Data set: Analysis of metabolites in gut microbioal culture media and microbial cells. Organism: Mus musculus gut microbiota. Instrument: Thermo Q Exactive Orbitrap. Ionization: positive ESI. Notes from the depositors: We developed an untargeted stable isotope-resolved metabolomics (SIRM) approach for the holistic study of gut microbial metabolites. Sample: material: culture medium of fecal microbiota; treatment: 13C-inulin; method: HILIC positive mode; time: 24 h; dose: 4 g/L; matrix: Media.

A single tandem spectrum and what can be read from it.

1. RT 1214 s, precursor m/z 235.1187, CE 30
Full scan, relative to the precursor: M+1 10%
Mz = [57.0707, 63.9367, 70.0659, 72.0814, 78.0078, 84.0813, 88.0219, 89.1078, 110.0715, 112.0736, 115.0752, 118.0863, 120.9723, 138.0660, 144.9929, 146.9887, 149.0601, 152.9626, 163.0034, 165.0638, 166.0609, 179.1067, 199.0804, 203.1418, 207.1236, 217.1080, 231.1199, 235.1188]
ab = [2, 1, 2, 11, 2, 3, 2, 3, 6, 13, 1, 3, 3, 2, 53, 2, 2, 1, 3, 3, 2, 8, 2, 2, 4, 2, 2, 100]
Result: Best ion formula, uncertain: C11H15N4O2+. The call may need more than this one scan.
